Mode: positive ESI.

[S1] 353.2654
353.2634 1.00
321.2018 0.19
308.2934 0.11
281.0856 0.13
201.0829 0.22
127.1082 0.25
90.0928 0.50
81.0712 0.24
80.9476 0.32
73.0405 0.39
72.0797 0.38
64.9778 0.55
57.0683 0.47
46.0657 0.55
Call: Low-mass fragments fit 73.0405 C2H5N2O+, 72.0797 C4H10N+, 46.0657 C2H8N+. No confident formula. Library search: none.

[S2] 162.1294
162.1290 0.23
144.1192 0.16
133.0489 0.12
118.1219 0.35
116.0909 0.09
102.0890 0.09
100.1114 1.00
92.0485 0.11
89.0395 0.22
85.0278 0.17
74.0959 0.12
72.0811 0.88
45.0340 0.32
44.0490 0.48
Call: Losses from the precursor: H2O to 144.1192. Low-mass fragments fit 100.1114 C6H14N+, 74.0959 C4H12N+, 72.0811 C4H10N+, 44.0490 C2H6N+. No confident formula. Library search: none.

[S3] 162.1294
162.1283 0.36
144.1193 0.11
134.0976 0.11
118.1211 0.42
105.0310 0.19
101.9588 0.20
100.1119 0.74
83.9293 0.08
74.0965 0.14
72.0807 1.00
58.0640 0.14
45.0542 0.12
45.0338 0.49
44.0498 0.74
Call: Losses from the precursor: H2O to 144.1193, C2H4 to 134.0976. Low-mass fragments fit 100.1119 C6H14N+, 74.0965 C4H12N+, 72.0807 C4H10N+, 58.0640 C3H8N+, 44.0498 C2H6N+. No confident formula. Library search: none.

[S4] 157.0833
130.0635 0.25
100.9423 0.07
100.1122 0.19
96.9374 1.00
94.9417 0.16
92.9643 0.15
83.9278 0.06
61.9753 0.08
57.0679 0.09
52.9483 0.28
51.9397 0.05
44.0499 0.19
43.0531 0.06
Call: Reads as inorganic or metal-containing ion.

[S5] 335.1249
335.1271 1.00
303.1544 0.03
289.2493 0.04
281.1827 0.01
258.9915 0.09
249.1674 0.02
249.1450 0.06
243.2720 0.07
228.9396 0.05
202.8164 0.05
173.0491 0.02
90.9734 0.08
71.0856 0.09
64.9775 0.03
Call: Low-mass fragments fit 71.0856 C5H11+. No confident formula. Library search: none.

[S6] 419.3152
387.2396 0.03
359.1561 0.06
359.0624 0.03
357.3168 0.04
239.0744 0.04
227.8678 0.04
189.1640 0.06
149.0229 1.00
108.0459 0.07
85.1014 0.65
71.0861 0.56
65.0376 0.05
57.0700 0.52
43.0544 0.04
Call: Candidate ion formulas, none certain: C26H43O4+ 0.83. Top candidate: [M+H]+ of C26H42O4. If C26H43O4+: fragment formulas: 189.1640 C14H21+, 149.0229 C8H5O3+, 85.1014 C6H13+, 71.0861 C5H11+, 65.0376 C5H5+, 57.0700 C4H9+, 43.0544 C3H7+. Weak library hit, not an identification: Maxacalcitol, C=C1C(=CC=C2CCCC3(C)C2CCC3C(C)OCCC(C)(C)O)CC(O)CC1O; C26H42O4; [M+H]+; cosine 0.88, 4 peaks.

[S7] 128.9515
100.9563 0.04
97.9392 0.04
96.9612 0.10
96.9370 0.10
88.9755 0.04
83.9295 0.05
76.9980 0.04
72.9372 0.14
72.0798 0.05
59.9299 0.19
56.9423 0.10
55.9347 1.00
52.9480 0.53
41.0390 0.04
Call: Reads as inorganic or metal-containing ion.

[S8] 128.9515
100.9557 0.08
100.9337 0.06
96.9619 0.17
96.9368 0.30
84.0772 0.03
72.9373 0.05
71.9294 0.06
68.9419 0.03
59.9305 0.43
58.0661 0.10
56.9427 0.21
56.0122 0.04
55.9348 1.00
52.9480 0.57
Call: Reads as inorganic or metal-containing ion.

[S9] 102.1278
102.1278 0.81 C6H16N+ (precursor)
74.0968 0.61 C4H12N+
72.0811 0.29 C4H10N+
59.0303 0.04
58.0652 1.00 C3H8N+
57.0690 0.05 C4H9+
56.0505 0.04
46.0656 0.78 C2H8N+
44.0500 0.12 C2H6N+
41.0384 0.11 C3H5+
Call: [M+H]+ of C6H15N, probably Triethylamine, CCN(CC)CC. Class: Organonitrogen compounds.
Structure candidates for C6H15N [M+H]+, most likely first: Triethylamine, CCN(CC)CC (80%) | other (20%)

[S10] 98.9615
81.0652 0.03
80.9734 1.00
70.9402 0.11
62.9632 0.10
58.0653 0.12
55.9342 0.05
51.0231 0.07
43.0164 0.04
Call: Reads as inorganic or metal-containing ion.

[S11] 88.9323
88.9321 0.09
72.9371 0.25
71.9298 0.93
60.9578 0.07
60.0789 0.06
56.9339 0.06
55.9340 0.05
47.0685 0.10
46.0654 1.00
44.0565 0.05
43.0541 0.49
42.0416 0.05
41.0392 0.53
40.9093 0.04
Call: Reads as iron adduct ion (FeHO2+).

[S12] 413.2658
413.2647 1.00 C24H38NaO4+ (precursor)
367.7944 0.14
353.8205 0.13
339.8084 0.04
337.8240 0.06
307.8222 0.05
302.1259 0.05
301.1399 0.83 C16H22NaO4+
293.7941 0.06
283.1460 0.05
189.0133 0.10
157.0978 0.07
115.0745 0.04 C6H11O2+
59.0477 0.09
Call: [M+Na]+ of C24H38O4; a weak lead is Dioctyl Phthalate, CCCCCCCCOC(=O)c1ccccc1C(=O)OCCCCCCCC or something close to it. Class: Benzene and substituted derivatives.
Structure candidates for C24H38O4 [M+Na]+, most likely first: Dioctyl Phthalate, CCCCCCCCOC(=O)c1ccccc1C(=O)OCCCCCCCC (39%) | Diisooctyl phthalate, CC(C)CCCCCOC(=O)c1ccccc1C(=O)OCCCCCC(C)C (23%) | other (38%)

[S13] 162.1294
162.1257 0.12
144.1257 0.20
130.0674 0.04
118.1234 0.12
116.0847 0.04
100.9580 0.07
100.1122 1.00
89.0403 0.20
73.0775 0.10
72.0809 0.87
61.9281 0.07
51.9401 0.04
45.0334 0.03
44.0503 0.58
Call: Low-mass fragments fit 100.1122 C6H14N+, 72.0809 C4H10N+, 44.0503 C2H6N+. No confident formula. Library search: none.

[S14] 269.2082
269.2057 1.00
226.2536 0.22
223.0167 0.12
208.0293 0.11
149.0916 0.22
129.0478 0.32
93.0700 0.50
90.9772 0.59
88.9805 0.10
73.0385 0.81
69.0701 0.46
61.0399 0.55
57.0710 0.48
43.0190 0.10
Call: Low-mass fragments fit 69.0701 C5H9+. No confident formula. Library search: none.

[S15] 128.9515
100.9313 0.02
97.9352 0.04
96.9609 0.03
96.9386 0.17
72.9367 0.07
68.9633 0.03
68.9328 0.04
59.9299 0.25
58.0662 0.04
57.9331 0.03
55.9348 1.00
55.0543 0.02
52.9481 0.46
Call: Reads as inorganic or metal-containing ion.

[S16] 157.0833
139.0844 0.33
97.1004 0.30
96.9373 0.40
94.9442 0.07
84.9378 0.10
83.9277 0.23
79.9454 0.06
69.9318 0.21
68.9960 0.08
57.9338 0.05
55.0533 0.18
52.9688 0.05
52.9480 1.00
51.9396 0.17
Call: Reads as inorganic or metal-containing ion.

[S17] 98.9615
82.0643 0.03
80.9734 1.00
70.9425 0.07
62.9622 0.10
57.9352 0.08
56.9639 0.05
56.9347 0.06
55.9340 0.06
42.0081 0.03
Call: Reads as inorganic or metal-containing ion.

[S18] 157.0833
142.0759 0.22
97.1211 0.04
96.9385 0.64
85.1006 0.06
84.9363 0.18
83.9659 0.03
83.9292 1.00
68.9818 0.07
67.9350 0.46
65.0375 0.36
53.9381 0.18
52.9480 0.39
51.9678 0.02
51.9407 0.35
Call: Reads as inorganic or metal-containing ion.

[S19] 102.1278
102.1276 0.74 C6H16N+ (precursor)
87.0627 0.02
74.0967 0.76 C4H12N+
72.0810 0.29 C4H10N+
58.0656 1.00 C3H8N+
57.0697 0.10 C4H9+
46.0654 0.40 C2H8N+
46.0286 0.05
45.0345 0.03
44.0499 0.15 C2H6N+
43.0544 0.04 C3H7+
41.0393 0.08 C3H5+
Call: [M+H]+ of C6H15N, probably Triethylamine, CCN(CC)CC. Class: Organonitrogen compounds.
Structure candidates for C6H15N [M+H]+, most likely first: Triethylamine, CCN(CC)CC (80%) | other (20%)

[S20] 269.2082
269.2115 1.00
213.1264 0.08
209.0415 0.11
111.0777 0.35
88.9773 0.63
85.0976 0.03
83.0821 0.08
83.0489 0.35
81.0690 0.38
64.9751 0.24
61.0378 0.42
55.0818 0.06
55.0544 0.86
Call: Low-mass fragments fit 55.0544 C4H7+. No confident formula. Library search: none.

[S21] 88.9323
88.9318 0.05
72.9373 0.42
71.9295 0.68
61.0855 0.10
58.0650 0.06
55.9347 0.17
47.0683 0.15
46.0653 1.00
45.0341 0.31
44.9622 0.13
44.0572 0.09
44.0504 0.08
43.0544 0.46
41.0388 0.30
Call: Reads as iron adduct ion (FeHO2+).

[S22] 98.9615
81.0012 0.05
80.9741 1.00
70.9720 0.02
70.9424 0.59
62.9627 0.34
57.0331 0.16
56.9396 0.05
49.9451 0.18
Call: Reads as inorganic or metal-containing ion.

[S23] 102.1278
102.1286 0.52 C6H16N+ (precursor)
74.0967 0.47 C4H12N+
74.0605 0.03
72.0809 0.15 C4H10N+
72.0430 0.03
67.9362 0.04
58.0658 1.00 C3H8N+
57.0696 0.06 C4H9+
46.0658 0.52 C2H8N+
45.0339 0.03
44.0499 0.04
41.0388 0.08 C3H5+
Call: [M+H]+ of C6H15N, probably Triethylamine, CCN(CC)CC. Class: Organonitrogen compounds.
Structure candidates for C6H15N [M+H]+, most likely first: Triethylamine, CCN(CC)CC (80%) | other (20%)

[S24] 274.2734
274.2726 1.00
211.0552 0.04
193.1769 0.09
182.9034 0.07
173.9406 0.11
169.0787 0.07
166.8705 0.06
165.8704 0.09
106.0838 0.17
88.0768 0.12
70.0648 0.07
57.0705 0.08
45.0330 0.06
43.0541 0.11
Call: Ion formula C16H36NO2+; adduct and structure open.

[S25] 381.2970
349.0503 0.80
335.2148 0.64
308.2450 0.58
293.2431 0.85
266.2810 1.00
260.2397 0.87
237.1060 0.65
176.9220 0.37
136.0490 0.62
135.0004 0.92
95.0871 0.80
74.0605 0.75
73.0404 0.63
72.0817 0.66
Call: Low-mass fragments fit 74.0605 C3H8NO+, 73.0404 C2H5N2O+. No confident formula. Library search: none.

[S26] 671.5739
671.5721 1.00 C45H76NaO2+ (precursor)
369.3531 0.01 C27H45+
362.7207 0.01
304.2315 0.02
303.2285 0.12 C18H32NaO2+
219.2115 0.01 C16H27+
Call: A weak lead: CE 18:2, C45H76O2, [M+Na]+.

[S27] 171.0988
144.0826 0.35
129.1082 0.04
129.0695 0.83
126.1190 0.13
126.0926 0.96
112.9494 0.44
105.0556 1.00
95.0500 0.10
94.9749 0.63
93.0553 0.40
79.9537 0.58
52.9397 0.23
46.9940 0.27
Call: Low-mass fragments fit 93.0553 C3H9O3+. No confident formula. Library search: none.

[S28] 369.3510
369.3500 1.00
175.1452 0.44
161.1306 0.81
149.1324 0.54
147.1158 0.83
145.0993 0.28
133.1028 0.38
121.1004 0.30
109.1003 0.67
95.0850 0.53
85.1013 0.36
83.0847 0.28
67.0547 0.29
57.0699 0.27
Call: Likely Cholesterol, CC(C)CCCC(C)C1CCC2C3CC=C4CC(O)CCC4(C)C3CCC12C or a close isomer (C27H46O, [M+H-H2O]+).

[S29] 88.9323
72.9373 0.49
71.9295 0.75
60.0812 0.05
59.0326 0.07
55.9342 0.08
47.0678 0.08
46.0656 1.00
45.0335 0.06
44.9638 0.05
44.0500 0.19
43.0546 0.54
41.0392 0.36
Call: Reads as iron adduct ion (FeHO2+).

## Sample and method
Sample origin: Homo sapiens
Instrument: 6545 Q-TOF LC/MS
Data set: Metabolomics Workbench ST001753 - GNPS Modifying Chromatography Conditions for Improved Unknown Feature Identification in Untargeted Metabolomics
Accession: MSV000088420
